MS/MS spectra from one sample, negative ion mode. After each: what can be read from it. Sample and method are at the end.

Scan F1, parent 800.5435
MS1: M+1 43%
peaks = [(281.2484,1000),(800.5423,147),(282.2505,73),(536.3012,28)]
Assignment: Probably PS 37:2, C43H80NO10P, as [M-H]-. Estimated probability 0.71. Observed at 684 s. CE 30.

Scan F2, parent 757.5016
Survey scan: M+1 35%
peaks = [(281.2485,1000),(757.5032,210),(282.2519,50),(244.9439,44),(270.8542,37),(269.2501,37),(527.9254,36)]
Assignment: Ion formula probably C41H74O10P-. This scan alone may not settle the call. Estimated probability 0.70. Observed at 683 s. CE 30.

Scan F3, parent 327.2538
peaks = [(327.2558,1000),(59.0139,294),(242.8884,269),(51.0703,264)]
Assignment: The ion is C19H35O4-. The spectrum may be mixed. Observed at 683 s. CE 30.

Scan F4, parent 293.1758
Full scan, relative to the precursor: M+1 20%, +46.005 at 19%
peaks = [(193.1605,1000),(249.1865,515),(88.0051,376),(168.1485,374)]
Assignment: C17H25O4-; most likely C17H26O4 as [M-H]-. No structure assigned. Estimated probability 0.72. Observed at 683 s. CE 30.

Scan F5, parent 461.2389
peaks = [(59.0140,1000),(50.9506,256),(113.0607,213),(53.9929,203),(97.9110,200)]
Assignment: The ion is C22H37O10-. This scan alone may not settle the call. Estimated probability 0.94. The spectrum may be mixed. Observed at 683 s. CE 30.

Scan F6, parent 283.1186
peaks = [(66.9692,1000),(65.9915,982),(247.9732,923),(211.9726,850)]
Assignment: Ion formula probably C14H19O6-. This scan alone may not settle the call. The spectrum may be mixed. Observed at 683 s. CE 30.

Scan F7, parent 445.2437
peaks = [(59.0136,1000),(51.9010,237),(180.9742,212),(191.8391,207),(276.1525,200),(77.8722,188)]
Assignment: Ion formula probably C22H37O9-. This scan alone may not settle the call. Much of the strong signal is not assigned to this ion. The spectrum may be mixed. Observed at 683 s. CE 30.

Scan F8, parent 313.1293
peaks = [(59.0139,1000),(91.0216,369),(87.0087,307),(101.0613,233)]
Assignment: Ion formula probably C15H21O7-. This scan alone may not settle the call. Estimated probability 0.83. The spectrum may be mixed. Observed at 683 s. CE 30.

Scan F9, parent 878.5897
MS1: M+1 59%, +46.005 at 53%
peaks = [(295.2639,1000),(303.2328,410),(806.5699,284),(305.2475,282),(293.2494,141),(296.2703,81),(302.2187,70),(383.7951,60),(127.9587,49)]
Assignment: Ion formula probably C49H85NO10P-. Estimated probability 0.62. Observed at 683 s. CE 30.

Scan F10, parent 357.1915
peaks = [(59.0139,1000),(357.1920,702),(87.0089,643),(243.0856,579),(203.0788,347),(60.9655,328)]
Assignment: Fragments: 87.0089 C3H3O3-, 59.0139 C2H3O2-. Ion formula probably C18H29O7-. Estimated probability 0.90. The spectrum may be mixed. Observed at 683 s. CE 30.

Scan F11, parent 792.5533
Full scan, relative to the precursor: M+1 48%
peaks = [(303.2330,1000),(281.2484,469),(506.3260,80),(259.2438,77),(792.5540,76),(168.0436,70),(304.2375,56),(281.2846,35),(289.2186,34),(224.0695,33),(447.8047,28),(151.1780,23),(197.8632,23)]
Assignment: Assigned ions: 506.3260 C25H49NO7P-, 303.2330 C20H31O2-, 281.2484 C18H33O2-. C45H79NO8P-; most likely C45H80NO8P as [M-H]-. No structure assigned. Likely class: Glycerophospholipids. Estimated probability 1.00. Observed at 682 s. CE 30.
Possible structures for C45H80NO8P [M-H]- (probability): PE-NMe2(18:1(9Z)/20:4(5Z,8Z,11Z,14Z)), CCCCCC=CCC=CCC=CCC=CCCCC(=O)OC(COC(=O)CCCCCCCC=CCCCCCCCC)COP(=O)(O)OCCN(C)C: 0.24 | PE-NMe2(20:4(5Z,8Z,11Z,14Z)/18:1(9Z)), CCCCCC=CCC=CCC=CCC=CCCCC(=O)OCC(COP(=O)(O)OCCN(C)C)OC(=O)CCCCCCCC=CCCCCCCCC: 0.14 | none of these: 0.62

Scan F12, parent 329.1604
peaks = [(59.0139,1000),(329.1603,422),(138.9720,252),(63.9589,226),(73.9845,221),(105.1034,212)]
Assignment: Ion formula probably C16H25O7-. This scan alone may not settle the call. Estimated probability 0.88. The spectrum may be mixed. Observed at 682 s. CE 30.

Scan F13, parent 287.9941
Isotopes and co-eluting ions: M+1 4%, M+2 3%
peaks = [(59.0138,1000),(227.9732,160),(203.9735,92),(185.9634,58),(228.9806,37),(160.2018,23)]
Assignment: Formula candidates: C8H8N3O5P2- 0.55; C6H11NO8PS- 0.23. Top candidate: [M-H]- of C8H9N3O5P2. If C8H8N3O5P2-: fragments: 227.9732 C6H4N3O3P2-, 203.9735 C4H4N3O3P2-, 59.0138 C2H3O2-. Precursor loses C2H4O2 to 227.9732. Observed at 684 s. CE 30.

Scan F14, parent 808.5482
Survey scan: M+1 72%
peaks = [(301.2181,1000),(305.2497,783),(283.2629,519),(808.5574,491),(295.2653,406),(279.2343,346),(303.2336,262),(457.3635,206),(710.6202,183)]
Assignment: Assigned ions: 303.2336 C20H31O2-, 301.2181 C20H29O2-. C45H79NO9P-; most likely C45H80NO9P as [M-H]-. No structure assigned. Estimated probability 0.75. Observed at 681 s. CE 30.
Possible structures for C45H80NO9P [M-H]- (probability): CCCCCCC=CCC=CCC=CCC=CCCC(=O)OC(COC(=O)CCCCCCCCCCCCCCCCC)COP(=O)(O)OCC(N)C(C)=O: 0.20 | CCC=CCC=CCC=CCCCCCCCCCC(=O)OCC(COP(=O)(O)OCCNC(=O)CCCCC)OC(=O)CCCCCCCC=CCCCC: 0.12 | CCCCC=CCCCCCCCC(=O)OCC(COP(=O)(O)OCCNC(=O)CCCCC)OC(=O)CCCCCCC=CCC=CCC=CCCCCC: 0.10 | none of these: 0.58

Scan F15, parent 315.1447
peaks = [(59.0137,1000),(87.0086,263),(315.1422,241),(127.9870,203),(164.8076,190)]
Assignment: Ion formula probably C15H23O7-. This scan alone may not settle the call. Estimated probability 0.84. The spectrum may be mixed. Observed at 682 s. CE 30.

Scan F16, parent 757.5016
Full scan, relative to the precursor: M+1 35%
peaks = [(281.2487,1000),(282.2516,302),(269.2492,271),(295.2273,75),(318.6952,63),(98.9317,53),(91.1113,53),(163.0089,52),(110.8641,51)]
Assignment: Main product ions: 295.2273 C18H31O3-, 281.2487 C18H33O2-, 269.2492 C17H33O2-. C41H74O10P-; most likely C41H75O10P as [M-H]-. No structure assigned. Likely class: Glycerophospholipids. Estimated probability 0.72. Observed at 683 s. CE 30.

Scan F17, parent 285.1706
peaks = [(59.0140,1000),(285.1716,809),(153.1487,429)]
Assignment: Ion formula probably C15H25O5-. This scan alone may not settle the call. Estimated probability 0.88. The spectrum may be mixed. Observed at 682 s. CE 30.

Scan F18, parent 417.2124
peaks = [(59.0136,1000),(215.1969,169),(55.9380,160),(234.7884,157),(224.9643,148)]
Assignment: The ion is C20H33O9-. This scan alone may not settle the call. Estimated probability 0.95. The spectrum may be mixed. Observed at 681 s. CE 30.

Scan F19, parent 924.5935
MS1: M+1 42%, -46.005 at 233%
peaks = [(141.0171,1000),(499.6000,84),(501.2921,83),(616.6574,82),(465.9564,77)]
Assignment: Ion formula probably C50H87NO12P-. This ion alone may not settle the call. Much of the strong signal is not assigned to this ion. Observed at 681 s. CE 30.

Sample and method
Organism: Caenorhabditis elegans
MS platform: Thermo Orbitrap ID-X Tribrid
Material: whole worms (day 1 adults)
Medium: NGM plates with OP50, 51 mM NaCl
Genotype: wild type
Method: negative mode lipidomics, C18
Time: day 1 adult
Sample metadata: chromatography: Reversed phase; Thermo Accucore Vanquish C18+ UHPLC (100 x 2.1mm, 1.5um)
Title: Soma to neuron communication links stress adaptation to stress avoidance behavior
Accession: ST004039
